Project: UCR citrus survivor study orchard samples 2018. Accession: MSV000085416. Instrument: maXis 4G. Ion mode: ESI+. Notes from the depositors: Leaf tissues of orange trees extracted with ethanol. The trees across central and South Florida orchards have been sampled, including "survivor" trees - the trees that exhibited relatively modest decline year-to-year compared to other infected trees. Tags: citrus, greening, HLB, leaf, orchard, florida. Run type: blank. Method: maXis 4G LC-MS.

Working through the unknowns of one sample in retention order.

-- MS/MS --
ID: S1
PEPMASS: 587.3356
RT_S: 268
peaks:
81.0308 <112> <C3H6NaO+>; 125.0579 <257> <C5H10NaO2+>; 183.0956 <77>
229.0863 <80> <C14H13O3+>; 243.1728 <406> <C15H24NaO+>; 244.1759 <83>
257.0666 <76>; 261.1815 <76> <C15H26NaO2+>; 265.0844 <270> <C15H14NaO3+>
267.0366 <82>; 327.1597 <271> <C20H23O4+>; 345.2050 <110>
345.2432 <1000> <C22H33O3+>; 346.2484 <209>; 349.1462 <161>
350.1463 <84>; 371.1055 <588>; 476.1350 <212>
-> Ion C35H48NaO6+, likely [M+Na]+ of C35H48O6; structure open.

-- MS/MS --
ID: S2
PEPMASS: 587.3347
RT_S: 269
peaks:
81.0306 <292> <C3H6NaO+>; 125.0558 <341>; 229.0829 <148> <C12H14NaO3+>
243.1710 <600> <C15H24NaO+>; 244.1710 <181>; 265.0851 <505>
266.0697 <128>; 275.0752 <105>; 285.0447 <164>
303.0563 <119>; 327.1582 <425>; 345.2411 <1000>
346.2414 <327>; 349.1408 <422> <C20H22NaO4+>; 361.2407 <146>
371.1052 <391>; 380.1102 <347>; 476.1391 <324>
-> Ion C35H48NaO6+, likely [M+Na]+ of C35H48O6; structure open.

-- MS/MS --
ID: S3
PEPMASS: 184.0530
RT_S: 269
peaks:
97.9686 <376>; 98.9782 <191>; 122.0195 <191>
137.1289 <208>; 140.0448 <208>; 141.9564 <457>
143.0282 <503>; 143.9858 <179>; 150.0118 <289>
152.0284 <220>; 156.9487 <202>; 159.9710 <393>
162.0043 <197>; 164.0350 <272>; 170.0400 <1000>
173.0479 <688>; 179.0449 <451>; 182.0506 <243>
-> No formula scored well. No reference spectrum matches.

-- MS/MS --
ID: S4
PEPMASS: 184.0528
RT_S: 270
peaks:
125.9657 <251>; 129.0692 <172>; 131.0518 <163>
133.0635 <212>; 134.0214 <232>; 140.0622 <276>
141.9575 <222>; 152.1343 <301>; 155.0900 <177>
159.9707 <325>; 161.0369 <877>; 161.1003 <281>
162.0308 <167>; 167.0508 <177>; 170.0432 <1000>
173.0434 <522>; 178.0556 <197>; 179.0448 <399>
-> Losses from the precursor: CO2 to 140.0622. No formula scored well. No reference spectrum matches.

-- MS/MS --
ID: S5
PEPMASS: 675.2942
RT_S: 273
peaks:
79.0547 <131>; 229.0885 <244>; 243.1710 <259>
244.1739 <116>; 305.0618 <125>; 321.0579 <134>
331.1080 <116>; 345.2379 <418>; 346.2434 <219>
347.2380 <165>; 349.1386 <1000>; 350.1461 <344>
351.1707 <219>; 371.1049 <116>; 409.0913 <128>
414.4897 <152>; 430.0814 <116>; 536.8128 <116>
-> Ion formula probably C40H44NaO8+. Another ion of the same compound would help confirm this.

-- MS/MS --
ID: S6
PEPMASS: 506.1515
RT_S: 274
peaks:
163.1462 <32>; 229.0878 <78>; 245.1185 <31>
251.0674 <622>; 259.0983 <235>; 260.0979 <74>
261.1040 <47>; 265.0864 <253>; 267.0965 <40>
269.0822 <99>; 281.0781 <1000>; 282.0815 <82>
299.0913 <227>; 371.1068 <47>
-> No formula scored well. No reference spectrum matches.

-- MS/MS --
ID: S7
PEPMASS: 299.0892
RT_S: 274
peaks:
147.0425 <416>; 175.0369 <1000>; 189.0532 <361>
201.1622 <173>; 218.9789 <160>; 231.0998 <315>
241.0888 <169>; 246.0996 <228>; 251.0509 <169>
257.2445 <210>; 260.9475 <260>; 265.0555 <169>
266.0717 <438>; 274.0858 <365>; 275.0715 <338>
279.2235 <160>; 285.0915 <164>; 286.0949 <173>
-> Ion formula probably C15H16NaO5+. Some main peaks are unassigned, so the spectrum may be mixed.

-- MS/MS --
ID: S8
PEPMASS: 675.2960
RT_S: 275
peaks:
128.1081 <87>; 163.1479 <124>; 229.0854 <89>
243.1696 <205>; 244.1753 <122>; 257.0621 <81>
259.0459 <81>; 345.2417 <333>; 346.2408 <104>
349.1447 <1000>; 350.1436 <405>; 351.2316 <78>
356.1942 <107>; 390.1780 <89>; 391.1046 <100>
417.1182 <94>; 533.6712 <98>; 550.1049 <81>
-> Small ions: 163.1479 C12H19+. No formula scored well. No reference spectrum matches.

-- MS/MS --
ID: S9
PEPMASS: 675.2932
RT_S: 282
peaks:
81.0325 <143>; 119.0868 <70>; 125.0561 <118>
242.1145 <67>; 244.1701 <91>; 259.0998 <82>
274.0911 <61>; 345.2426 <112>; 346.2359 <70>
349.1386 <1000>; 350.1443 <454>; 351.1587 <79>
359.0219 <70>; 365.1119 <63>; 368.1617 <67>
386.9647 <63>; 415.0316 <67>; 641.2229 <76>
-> Ion formula probably C40H44NaO8+. Another ion of the same compound would help confirm this.

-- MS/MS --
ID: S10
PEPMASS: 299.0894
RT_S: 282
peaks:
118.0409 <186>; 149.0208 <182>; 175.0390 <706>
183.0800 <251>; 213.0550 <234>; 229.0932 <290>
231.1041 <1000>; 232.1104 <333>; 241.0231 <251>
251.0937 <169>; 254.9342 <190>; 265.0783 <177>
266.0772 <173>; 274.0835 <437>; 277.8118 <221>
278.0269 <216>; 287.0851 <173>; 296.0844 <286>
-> Ion formula probably C15H16NaO5+. This scan alone may not settle the call. Some main peaks are unassigned, so the spectrum may be mixed.

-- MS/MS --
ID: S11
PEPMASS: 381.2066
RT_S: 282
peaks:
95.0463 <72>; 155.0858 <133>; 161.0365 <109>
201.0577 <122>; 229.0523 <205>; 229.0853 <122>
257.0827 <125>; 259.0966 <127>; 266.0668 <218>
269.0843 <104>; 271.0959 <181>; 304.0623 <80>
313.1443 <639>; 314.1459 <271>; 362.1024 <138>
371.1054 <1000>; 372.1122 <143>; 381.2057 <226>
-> Losses from the precursor: C5H8 to 313.1443. Small ions: 155.0858 C12H11+. No formula scored well. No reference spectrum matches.

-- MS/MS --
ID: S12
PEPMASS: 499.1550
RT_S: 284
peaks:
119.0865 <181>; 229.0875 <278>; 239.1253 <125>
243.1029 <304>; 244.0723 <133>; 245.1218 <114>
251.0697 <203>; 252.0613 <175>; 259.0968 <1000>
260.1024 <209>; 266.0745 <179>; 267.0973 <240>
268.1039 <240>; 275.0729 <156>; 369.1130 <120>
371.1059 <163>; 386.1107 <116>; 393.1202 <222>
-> Small ions: 119.0865 C9H11+. No formula scored well. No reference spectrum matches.

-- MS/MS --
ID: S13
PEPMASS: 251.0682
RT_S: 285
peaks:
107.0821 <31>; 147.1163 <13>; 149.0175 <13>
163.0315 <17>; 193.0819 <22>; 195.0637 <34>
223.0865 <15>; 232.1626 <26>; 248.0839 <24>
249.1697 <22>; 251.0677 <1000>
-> Ion formula probably C14H12NaO3+. Possibly formed in the source.

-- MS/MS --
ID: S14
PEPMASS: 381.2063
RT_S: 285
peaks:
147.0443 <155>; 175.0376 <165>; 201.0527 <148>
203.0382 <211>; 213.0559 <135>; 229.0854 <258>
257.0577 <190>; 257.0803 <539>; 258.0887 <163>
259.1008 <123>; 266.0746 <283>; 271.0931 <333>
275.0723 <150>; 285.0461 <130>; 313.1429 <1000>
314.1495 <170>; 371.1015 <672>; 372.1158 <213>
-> Ion formula probably C24H29O4+. Some main peaks are unassigned, so the spectrum may be mixed.

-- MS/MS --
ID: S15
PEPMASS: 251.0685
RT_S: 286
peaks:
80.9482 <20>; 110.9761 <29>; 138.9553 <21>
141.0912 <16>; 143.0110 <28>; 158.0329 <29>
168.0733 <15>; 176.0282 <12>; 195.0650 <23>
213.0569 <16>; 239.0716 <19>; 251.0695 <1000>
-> Composition C14H12NaO3+; not identified further. Another ion of the same compound would help confirm this.

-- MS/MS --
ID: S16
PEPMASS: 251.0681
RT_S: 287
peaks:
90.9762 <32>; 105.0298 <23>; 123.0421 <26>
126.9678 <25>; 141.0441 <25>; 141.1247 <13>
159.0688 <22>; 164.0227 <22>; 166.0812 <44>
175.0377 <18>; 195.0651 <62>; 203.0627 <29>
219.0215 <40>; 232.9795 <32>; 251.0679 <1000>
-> Composition C14H12NaO3+; not identified further. Another ion of the same compound would help confirm this.

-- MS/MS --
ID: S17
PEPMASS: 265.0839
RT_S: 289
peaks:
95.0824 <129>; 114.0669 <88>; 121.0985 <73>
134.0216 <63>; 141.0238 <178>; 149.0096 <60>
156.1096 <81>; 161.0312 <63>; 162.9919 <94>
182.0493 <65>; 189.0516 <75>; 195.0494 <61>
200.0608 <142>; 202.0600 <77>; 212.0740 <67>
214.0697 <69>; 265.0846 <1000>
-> Composition C15H14NaO3+; not identified further. Another ion of the same compound would help confirm this.

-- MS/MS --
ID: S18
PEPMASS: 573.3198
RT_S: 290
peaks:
81.0307 <171> <C3H6NaO+>; 95.0857 <44> <C7H11+>; 125.0578 <313> <C5H10NaO2+>
143.0692 <42>; 159.0318 <46>; 163.1487 <52> <C12H19+>
183.1014 <53> <C10H15O3+>; 203.1817 <42>; 229.0847 <71> <C12H14NaO3+>
243.1713 <449> <C15H24NaO+>; 244.1755 <87>; 251.0687 <63> <C14H12NaO3+>
345.2418 <1000>; 346.2459 <249>; 347.2431 <38>
349.1411 <429> <C20H22NaO4+>; 379.0747 <36>
-> Ion formula probably C34H46NaO6+.

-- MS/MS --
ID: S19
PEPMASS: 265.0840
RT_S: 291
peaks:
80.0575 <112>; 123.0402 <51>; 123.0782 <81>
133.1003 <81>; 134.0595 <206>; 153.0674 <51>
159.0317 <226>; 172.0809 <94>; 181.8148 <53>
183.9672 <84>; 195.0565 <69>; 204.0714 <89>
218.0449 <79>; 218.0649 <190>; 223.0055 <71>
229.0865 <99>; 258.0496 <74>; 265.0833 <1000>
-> Composition C15H14NaO3+; not identified further. Another ion of the same compound would help confirm this.

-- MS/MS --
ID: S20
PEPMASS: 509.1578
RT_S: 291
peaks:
251.0676 <538> <C14H12NaO3+>; 252.0719 <70>; 265.0850 <205>
266.0866 <52>; 267.0988 <47> <C15H16NaO3+>; 269.0764 <68>
281.0787 <1000> <C15H14NaO4+>; 282.0822 <235>; 299.0924 <180> <C17H15O5+>
300.0906 <42>
-> Ion C29H26NaO7+, likely [M+Na]+ of C29H26O7; structure open. This scan alone may not settle the call.

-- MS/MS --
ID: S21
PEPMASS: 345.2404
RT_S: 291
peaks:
81.0303 <863> <C3H6NaO+>; 95.0799 <104>; 116.0717 <109>
124.9727 <92>; 125.0582 <593> <C5H10NaO2+>; 133.1007 <180> <C10H13+>
147.1127 <99>; 163.1458 <166>; 211.0737 <102>
221.1900 <92> <C15H25O+>; 240.0452 <102>; 243.1721 <1000> <C15H24NaO+>
244.1784 <182>; 311.2682 <106>; 313.1113 <95>
314.0940 <130>; 339.0394 <104>; 345.2425 <544> <precursor>
-> Ion formula probably C20H34NaO3+.

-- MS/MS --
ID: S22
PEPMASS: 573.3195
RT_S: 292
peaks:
81.0310 <219> <C3H6NaO+>; 107.0878 <68>; 125.0585 <132>
229.0872 <37>; 243.1728 <416> <C15H24NaO+>; 244.1741 <97>
245.1768 <36>; 250.1831 <47>; 251.0728 <47>
327.1817 <35>; 333.0260 <35>; 345.2414 <1000>
346.2454 <412>; 349.0535 <36>; 349.1426 <408>
350.1438 <49>; 361.0561 <45>; 379.0705 <42>
-> Ion formula probably C34H46NaO6+.

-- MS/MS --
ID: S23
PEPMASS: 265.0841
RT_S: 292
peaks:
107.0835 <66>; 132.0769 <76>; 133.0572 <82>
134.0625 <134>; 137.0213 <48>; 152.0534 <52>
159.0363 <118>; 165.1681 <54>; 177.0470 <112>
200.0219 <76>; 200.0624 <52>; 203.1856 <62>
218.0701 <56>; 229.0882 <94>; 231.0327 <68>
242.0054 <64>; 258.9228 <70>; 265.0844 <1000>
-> Composition C15H14NaO3+; not identified further. Another ion of the same compound would help confirm this.

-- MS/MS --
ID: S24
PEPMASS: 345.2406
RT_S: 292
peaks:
81.0310 <737> <C3H6NaO+>; 81.0707 <72> <C6H9+>; 95.0856 <89> <C7H11+>
125.0570 <621> <C5H10NaO2+>; 135.1162 <104> <C10H15+>; 143.0700 <298> <C7H11O3+>
149.1318 <69> <C11H17+>; 203.1787 <174> <C15H23+>; 207.0425 <85>
229.0833 <87>; 233.0721 <94>; 243.1022 <85>
243.1738 <1000> <C17H23O+>; 244.1741 <264>; 261.1857 <144> <C17H25O2+>
275.1931 <70>; 341.0357 <74>; 345.2382 <353> <precursor>
-> Ion C20H34NaO3+, likely [M+Na]+ of C20H34O3; structure open.
Possible structures for C20H34O3 [M+Na]+ (probability): CC(C)CC(=O)OC1CC2(C)OC(C)(C)C1CC1C(C)CCC12 11%; CC1=CCC2(C)CCC(O)(C(C)C)C2C(OC(=O)CC(C)C)C1 5%; CCC(C)C(=O)OC(C)(C)C12CC3CC(C1)C(C(C)(C)O)(C3)C2 4%; none of these 80%

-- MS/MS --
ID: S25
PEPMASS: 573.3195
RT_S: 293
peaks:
81.0308 <191> <C3H6NaO+>; 125.0571 <323> <C5H10NaO2+>; 163.1471 <51>
183.0996 <33>; 203.1800 <37>; 243.1730 <463> <C15H24NaO+>
244.1805 <80>; 251.0706 <84> <C16H11O3+>; 261.1846 <33>
327.1565 <38>; 331.0558 <37>; 345.2412 <1000>
346.2448 <329>; 349.1424 <559>; 350.1476 <85>
379.0664 <60>; 405.1224 <51>
-> Ion formula probably C34H46NaO6+.
